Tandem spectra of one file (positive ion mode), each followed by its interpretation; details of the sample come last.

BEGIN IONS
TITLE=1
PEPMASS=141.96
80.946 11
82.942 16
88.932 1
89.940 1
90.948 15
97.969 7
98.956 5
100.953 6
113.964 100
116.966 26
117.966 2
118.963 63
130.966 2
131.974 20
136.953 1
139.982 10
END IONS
Likely inorganic or metal-containing ion. (p = 0.80). Retention 2.4 min.

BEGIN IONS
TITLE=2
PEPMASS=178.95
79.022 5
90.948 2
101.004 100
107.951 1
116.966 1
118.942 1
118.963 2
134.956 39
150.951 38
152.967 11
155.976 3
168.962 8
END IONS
Likely inorganic or metal-containing ion. (p = 0.80). Retention 2.4 min.

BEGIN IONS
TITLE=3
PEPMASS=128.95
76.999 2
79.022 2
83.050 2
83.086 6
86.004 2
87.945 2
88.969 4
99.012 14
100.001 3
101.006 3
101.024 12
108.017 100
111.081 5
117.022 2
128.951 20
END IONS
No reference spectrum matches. No formula scored well. Retention 2.5 min.

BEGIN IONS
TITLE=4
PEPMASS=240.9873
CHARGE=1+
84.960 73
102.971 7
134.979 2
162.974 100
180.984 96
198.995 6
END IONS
Likely inorganic or metal-containing ion. (p = 0.80). Retention 2.5 min.

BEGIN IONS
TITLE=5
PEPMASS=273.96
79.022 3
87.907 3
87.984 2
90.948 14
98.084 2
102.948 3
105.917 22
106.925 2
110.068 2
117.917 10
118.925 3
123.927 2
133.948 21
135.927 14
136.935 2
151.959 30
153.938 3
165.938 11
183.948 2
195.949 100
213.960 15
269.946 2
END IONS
Likely inorganic or metal-containing ion. (p = 0.80). Retention 2.3 min.

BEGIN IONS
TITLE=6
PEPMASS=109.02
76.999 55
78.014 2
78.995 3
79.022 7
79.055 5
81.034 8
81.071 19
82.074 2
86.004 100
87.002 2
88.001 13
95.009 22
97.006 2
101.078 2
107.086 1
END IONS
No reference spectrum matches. No formula scored well. Retention 2.3 min.

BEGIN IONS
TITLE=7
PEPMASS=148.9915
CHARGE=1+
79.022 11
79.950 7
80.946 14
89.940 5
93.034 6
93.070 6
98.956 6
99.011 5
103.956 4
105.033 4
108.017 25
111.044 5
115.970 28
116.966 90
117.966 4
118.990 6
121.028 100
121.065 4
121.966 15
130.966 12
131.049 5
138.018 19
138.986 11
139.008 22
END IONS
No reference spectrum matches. No formula scored well. Retention 2.4 min.

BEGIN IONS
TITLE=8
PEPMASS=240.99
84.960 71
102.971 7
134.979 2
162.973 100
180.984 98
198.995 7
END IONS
Likely inorganic or metal-containing ion. (p = 0.80). Retention 2.4 min.

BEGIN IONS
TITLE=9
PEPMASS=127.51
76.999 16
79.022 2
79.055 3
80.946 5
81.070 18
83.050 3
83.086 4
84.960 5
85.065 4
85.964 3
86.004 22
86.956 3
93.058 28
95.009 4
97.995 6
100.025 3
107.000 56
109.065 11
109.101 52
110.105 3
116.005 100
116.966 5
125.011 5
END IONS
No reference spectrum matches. No formula scored well. Retention 2.3 min.

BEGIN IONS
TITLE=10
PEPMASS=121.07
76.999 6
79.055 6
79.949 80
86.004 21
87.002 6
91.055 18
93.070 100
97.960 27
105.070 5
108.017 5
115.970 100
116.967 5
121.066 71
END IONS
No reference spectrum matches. No formula scored well. Retention 2.3 min.

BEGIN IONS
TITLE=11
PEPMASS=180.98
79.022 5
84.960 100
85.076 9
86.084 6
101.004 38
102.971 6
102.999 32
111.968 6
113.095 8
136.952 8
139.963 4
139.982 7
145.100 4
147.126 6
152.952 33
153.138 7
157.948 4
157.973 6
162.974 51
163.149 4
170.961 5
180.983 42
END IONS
Likely inorganic or metal-containing ion. (p = 0.80). Retention 2.3 min.

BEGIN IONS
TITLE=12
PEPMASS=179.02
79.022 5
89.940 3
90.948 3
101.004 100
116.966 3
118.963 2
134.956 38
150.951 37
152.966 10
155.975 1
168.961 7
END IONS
Likely inorganic or metal-containing ion. (p = 0.80). Retention 2.5 min.

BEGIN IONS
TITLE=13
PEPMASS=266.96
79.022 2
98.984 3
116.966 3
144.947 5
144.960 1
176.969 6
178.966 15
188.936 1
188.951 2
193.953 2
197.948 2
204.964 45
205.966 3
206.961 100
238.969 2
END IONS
Likely inorganic or metal-containing ion. (p = 0.80). Retention 2.3 min.

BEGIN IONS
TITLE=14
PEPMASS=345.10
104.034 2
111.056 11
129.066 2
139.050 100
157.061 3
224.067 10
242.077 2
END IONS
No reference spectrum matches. No formula scored well. Small ions: 139.050 C6H7N2O2+, 111.056 C5H7N2O+. Retention 2.4 min.

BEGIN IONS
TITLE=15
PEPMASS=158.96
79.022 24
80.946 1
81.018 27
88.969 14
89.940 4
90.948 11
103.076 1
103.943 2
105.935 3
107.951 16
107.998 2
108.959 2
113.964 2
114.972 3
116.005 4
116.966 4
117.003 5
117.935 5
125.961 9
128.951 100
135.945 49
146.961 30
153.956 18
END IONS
Likely inorganic or metal-containing ion. (p = 0.80). Retention 2.4 min.

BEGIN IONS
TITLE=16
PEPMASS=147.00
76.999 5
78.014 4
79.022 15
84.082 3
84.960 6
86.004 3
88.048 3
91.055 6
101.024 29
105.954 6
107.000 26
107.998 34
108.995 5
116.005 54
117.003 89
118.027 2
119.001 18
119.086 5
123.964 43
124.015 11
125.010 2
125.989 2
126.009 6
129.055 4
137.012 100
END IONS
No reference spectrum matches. No formula scored well. Small ions: 101.024 C4H5O3+. Retention 2.5 min.

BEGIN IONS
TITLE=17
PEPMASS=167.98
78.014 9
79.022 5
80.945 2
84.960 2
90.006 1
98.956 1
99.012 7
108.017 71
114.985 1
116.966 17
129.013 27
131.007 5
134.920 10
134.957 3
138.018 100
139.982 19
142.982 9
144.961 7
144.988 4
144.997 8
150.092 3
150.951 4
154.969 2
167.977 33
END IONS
Likely inorganic or metal-containing ion. This scan alone may not settle the call. (p = 0.78). Retention 2.5 min.

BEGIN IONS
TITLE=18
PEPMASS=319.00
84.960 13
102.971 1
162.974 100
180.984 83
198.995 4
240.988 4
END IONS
Likely inorganic or metal-containing ion. (p = 0.80). Retention 2.3 min.

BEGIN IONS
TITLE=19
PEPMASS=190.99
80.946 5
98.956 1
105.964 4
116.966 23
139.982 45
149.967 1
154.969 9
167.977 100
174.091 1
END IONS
Likely inorganic or metal-containing ion. (p = 0.80). Retention 2.4 min.

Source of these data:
MS platform: Q Exactive
Run type: standard
Material: mixture of 137 standard compounds
Method: Q Exactive
Dose: 10 uM
Data set: 137 Standarts QE No Background
MassIVE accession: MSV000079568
